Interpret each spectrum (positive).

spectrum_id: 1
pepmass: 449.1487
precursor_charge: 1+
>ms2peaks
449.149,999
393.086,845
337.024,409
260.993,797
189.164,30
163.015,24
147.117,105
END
Neutral losses: C4H8 to 393.086. Small ions: 147.117 C11H15+. Formula candidates: C19H31O8P2+ (89% of fragment height); C24H27NaO5P+ (89% of fragment height). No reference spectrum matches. Retention time: 715 s.

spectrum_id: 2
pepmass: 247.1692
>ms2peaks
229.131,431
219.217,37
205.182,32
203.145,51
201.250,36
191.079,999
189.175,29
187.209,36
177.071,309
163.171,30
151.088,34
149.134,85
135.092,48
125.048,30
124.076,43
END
The ion is C16H23O2+. This scan alone may not settle the call. Some main peaks are unassigned, so the spectrum may be mixed. Retention time: 720 s.

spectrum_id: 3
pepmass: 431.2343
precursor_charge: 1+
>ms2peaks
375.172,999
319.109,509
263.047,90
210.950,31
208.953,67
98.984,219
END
Neutral losses: C4H8 to 375.172. Formula candidates: C25H36O4P+ (82% of fragment height). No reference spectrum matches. Retention time: 695 s.

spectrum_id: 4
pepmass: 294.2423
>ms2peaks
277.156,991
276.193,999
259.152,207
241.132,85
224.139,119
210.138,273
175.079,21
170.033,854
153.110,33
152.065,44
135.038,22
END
The ion is C18H32NO2+. This scan alone may not settle the call. Some main peaks are unassigned, so the spectrum may be mixed. Retention time: 700 s.

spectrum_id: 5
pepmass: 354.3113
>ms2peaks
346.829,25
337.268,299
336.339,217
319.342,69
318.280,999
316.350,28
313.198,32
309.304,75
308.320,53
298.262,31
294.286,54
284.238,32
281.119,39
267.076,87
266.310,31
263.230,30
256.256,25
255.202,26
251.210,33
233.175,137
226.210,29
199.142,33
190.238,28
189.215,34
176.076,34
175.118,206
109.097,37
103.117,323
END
Reads as siloxane background ion. This scan alone may not settle the call. (p = 0.93). Retention time: 719 s.

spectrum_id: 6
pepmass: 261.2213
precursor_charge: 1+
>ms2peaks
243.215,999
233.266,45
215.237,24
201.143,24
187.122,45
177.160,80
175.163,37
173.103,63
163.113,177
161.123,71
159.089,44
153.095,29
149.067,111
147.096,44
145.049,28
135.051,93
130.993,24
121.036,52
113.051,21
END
Ion formula probably C18H29O+. Possibly formed in the source. Some main peaks are unassigned, so the spectrum may be mixed. Retention time: 707 s.

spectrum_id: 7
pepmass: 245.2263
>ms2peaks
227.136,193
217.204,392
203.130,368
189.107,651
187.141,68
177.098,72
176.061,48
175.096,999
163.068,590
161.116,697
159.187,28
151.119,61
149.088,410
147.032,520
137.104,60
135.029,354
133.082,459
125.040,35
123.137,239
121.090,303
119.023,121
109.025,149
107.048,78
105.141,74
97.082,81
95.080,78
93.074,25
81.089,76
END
The ion is C18H29+. This scan alone may not settle the call. Some main peaks are unassigned, so the spectrum may be mixed. Retention time: 694 s.

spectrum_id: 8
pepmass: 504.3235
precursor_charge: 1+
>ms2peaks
487.297,217 = C29H44O4P+ loss of NH3
431.235,699 = C25H36O4P+ loss of C4H11N
375.172,999 = C21H28O4P+
319.109,72 = C17H20O4P+
END
Ion formula probably C29H47NO4P+. (p = 0.59). Retention time: 714 s.
Ranked candidates for C29H43O4P [M+NH4]+: CC(C)(C)c1cc2c(c(C(C)(C)C)c1)OP(=O)(O)Oc1c(cc(C(C)(C)C)cc1C(C)(C)C)C2 0.47; not listed 0.53

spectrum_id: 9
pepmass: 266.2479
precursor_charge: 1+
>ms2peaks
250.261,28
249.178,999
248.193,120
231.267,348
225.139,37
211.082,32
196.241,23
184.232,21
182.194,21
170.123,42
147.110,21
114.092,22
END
Ion formula probably C17H32NO+. Some main peaks are unassigned, so the spectrum may be mixed. Retention time: 703 s.

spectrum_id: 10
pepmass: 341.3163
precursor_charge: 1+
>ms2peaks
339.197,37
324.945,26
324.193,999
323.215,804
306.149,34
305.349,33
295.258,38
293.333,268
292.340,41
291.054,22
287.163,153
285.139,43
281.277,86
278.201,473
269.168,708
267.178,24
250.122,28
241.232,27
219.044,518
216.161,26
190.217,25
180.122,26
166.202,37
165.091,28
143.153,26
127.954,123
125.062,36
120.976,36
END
Ion formula probably C20H41N2O2+. This scan alone may not settle the call. Some main peaks are unassigned, so the spectrum may be mixed. Retention time: 695 s.

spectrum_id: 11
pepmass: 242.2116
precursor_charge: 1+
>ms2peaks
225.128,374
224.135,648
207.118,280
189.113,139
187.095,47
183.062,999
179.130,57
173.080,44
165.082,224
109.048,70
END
Ion formula probably C14H28NO2+. This scan alone may not settle the call. Some main peaks are unassigned, so the spectrum may be mixed. Retention time: 710 s.

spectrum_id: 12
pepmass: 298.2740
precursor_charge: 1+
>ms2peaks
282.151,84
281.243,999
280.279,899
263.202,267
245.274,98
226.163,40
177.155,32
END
The ion is C18H36NO2+. Some main peaks are unassigned, so the spectrum may be mixed. Retention time: 713 s.

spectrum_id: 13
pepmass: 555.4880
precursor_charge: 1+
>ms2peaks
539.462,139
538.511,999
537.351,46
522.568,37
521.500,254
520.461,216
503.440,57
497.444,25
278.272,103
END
Ion formula probably C36H63N2O2+. This scan alone may not settle the call. Some main peaks are unassigned, so the spectrum may be mixed. Retention time: 686 s.

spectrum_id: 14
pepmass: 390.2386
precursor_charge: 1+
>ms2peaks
362.281,41
307.192,169 = C18H27O4+ loss of C3H5N3
306.217,999 = C17H28N3O2+ loss of C4H4O2
223.100,34
END
Ion formula probably C21H32N3O4+. This scan alone may not settle the call. (p = 0.77). Retention time: 699 s.

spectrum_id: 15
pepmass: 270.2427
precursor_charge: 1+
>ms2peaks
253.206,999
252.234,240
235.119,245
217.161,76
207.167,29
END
The ion is C16H32NO2+. This scan alone may not settle the call. Some main peaks are unassigned, so the spectrum may be mixed. Retention time: 701 s.

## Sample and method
Species: Homo sapiens
Mass spectrometer: LTQ Orbitrap Velos
This injection: method: lipidomics, positive mode; treatment: icMERS-CoV infection; material: Calu-3 2B4 cells; time: 12 hours
Study: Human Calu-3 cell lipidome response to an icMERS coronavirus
